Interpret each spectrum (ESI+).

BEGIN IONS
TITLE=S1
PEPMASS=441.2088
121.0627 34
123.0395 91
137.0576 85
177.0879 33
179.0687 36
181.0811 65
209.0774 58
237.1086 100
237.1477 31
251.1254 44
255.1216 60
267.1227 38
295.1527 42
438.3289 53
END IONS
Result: Ion C20H34NaO9+, likely [M+Na]+ of C20H34O9; structure open. A better scan would help confirm this. Eluted at 6.4 min.
Peaks: 295.1527 C16H23O5+ (loss of C4H11NaO4); 267.1227 C14H19O5+ (loss of C6H15NaO4); 255.1216 C13H19O5+ (loss of C7H15NaO4); 251.1254 C12H20NaO4+ (loss of C8H14O5); 237.1477 C14H21O3+; 237.1086 C11H18NaO4+; 209.0774 C9H14NaO4+; 177.0879 C9H14NaO2+; 137.0576 C6H10NaO2+; 121.0627 C6H10NaO+

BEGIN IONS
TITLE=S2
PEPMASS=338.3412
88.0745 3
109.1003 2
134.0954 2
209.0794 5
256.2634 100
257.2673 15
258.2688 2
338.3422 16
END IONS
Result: Likely N-cyclohexylhexadecanamide, CCCCCCCCCCCCCCCC(=O)NC1CCCCC1 or a close isomer (C22H43NO, [M+H]+). Likely class: Fatty Acyls. Eluted at 6.7 min.
Candidates for C22H43NO [M+H]+, with the chance of each: N-cyclohexylhexadecanamide, CCCCCCCCCCCCCCCC(=O)NC1CCCCC1: 74%; something else: 26%
Peaks: 338.3422 C22H44NO+ (precursor); 256.2634 C16H34NO+ (loss of C6H10)

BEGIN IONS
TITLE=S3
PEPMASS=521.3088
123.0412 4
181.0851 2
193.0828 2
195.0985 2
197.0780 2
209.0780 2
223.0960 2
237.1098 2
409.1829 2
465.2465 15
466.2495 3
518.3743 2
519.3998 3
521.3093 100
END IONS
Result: Ion C27H46NaO8+, likely [M+Na]+ of C27H46O8; structure open. A better scan would help confirm this. Eluted at 6.3 min.
Peaks: 521.3093 C27H46NaO8+ (precursor); 465.2465 C23H38NaO8+ (loss of C4H8); 409.1829 C19H30NaO8+ (loss of C8H16); 237.1098 C11H18NaO4+; 223.0960 C12H15O4+; 209.0780 C9H14NaO4+; 197.0780 C8H14NaO4+; 195.0985 C9H16NaO3+; 193.0828 C9H14NaO3+; 181.0851 C10H13O3+; 123.0412 C5H8NaO2+

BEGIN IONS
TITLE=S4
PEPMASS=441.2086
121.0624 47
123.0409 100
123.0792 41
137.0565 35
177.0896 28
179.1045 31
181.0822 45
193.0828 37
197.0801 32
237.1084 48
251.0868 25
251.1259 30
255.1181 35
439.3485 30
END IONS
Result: Ion C20H34NaO9+, likely [M+Na]+ of C20H34O9; structure open. A better scan would help confirm this. Eluted at 6.7 min.
Peaks: 237.1084 C11H18NaO4+; 197.0801 C10H13O4+; 193.0828 C9H14NaO3+; 181.0822 C8H14NaO3+; 179.1045 C9H16NaO2+; 137.0565 C6H10NaO2+; 123.0792 C8H11O+; 123.0409 C5H8NaO2+; 121.0624 C6H10NaO+

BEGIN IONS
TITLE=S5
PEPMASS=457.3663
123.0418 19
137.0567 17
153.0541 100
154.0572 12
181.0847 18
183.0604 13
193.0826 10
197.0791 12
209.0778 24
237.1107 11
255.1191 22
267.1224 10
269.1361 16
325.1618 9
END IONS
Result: Low-mass fragments fit 153.0541 C8H9O3+. No formula scored well. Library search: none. Eluted at 6.7 min.

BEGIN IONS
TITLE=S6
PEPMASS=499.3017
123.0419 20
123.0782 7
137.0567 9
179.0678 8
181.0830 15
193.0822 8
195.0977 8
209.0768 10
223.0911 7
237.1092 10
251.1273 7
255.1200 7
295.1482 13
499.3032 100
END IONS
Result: Tentative composition C28H44NaO6+. A better scan would help confirm this. Eluted at 6.4 min.
Peaks: 499.3032 C28H44NaO6+ (precursor); 255.1200 C11H20NaO5+; 251.1273 C14H19O4+; 237.1092 C11H18NaO4+; 193.0822 C9H14NaO3+; 181.0830 C8H14NaO3+; 179.0678 C8H12NaO3+; 137.0567 C6H10NaO2+; 123.0782 C6H12NaO+; 123.0419 C5H8NaO2+

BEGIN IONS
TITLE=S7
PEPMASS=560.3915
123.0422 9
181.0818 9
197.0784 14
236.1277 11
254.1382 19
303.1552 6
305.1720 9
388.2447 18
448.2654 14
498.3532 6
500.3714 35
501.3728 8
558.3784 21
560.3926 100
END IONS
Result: Ion C31H55NNaO6+, likely [M+Na]+ of C31H55NO6; structure open. Eluted at 6.7 min.
Peaks: 560.3926 C31H55NNaO6+ (precursor); 498.3532 C29H49NNaO4+ (loss of C2H6O2); 448.2654 C23H39NNaO6+ (loss of C8H16); 388.2447 C21H35NNaO4+ (loss of C10H20O2); 305.1720 C16H26NaO4+; 303.1552 C16H24NaO4+; 254.1382 C13H20NO4+; 236.1277 C13H18NO3+; 197.0784 C8H14NaO4+; 123.0422 C5H8NaO2+

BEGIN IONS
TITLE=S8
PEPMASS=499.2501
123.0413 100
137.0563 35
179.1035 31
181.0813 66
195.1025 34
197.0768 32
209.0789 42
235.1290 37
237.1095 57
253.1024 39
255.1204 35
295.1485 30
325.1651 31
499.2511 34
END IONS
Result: No formula scored well. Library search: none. Eluted at 6.5 min.

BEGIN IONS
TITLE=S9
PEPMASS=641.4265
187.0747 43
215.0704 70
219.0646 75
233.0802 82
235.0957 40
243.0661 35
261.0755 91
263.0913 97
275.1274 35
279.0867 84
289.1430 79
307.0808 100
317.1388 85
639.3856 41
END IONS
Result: Tentative composition C35H61O10+. This ion alone may not settle the call. Eluted at 6.8 min.
Peaks: 317.1388 C18H21O5+; 307.0808 C15H15O7+; 289.1430 C17H21O4+; 279.0867 C14H15O6+; 275.1274 C16H19O4+; 263.0913 C14H15O5+; 261.0755 C14H13O5+; 235.0957 C13H15O4+; 233.0802 C13H13O4+; 219.0646 C12H11O4+; 215.0704 C13H11O3+; 187.0747 C12H11O2+

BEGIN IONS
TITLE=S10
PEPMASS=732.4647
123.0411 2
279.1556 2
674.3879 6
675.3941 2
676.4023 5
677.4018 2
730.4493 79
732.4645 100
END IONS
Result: Ranked ion formulas (unconfirmed): C39H67NNaO10+ 0.27. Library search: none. Eluted at 6.7 min.

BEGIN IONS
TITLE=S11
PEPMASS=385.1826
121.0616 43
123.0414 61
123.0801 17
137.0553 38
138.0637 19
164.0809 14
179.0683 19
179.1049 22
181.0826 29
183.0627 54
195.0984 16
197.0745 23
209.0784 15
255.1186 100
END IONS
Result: Low-mass fragments fit 123.0801 C8H11O+. No formula scored well. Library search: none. Eluted at 6.7 min.

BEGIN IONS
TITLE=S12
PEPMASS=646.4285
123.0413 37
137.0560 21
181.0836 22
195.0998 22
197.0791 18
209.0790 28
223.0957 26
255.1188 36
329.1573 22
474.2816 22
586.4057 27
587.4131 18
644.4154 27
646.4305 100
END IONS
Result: Mass differences fit C2H4O2 to 586.4057. No formula scored well. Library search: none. Eluted at 6.7 min.

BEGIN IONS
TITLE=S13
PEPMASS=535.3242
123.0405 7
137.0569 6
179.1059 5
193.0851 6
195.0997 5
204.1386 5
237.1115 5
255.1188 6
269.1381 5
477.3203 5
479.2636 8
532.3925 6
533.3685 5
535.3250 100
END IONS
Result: Tentative composition C28H48NaO8+. This ion alone may not settle the call. Eluted at 6.4 min.
Peaks: 535.3250 C28H48NaO8+ (precursor); 477.3203 C28H45O6+ (loss of H3NaO2); 269.1381 C14H21O5+; 255.1188 C11H20NaO5+; 237.1115 C13H17O4+; 195.0997 C9H16NaO3+; 193.0851 C11H13O3+; 179.1059 C11H15O2+; 137.0569 C6H10NaO2+; 123.0405 C5H8NaO2+

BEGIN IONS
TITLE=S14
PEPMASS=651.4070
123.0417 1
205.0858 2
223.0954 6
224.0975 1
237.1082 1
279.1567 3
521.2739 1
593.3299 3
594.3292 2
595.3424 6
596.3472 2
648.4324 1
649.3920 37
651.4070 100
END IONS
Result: Mass differences fit C4H8 to 595.3424. Ranked ion formulas (unconfirmed): C34H60NaO10+ 0.15. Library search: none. Eluted at 6.7 min.

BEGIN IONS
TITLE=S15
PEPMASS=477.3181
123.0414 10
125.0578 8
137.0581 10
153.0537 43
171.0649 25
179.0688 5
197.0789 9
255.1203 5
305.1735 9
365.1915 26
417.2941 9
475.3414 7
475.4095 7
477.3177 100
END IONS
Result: Ion C26H46NaO6+, likely [M+Na]+ of C26H46O6; structure open. A better scan would help confirm this. Eluted at 6.7 min.
Peaks: 477.3177 C26H46NaO6+ (precursor); 365.1915 C18H30NaO6+ (loss of C8H16); 255.1203 C11H20NaO5+; 197.0789 C8H14NaO4+; 171.0649 C8H11O4+; 153.0537 C8H9O3+; 125.0578 C5H10NaO2+; 123.0414 C5H8NaO2+

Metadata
Species: Aspergillus fimeti
Mass spectrometer: impact HD
Preparation in this study: Fungi grown on Cheerios-based solid medium, extracted, and analysed by LC-MS/MS on a Bruker impact HD QTOF.
Run details: material: fungal culture extract; medium: Cheerios-based medium
Data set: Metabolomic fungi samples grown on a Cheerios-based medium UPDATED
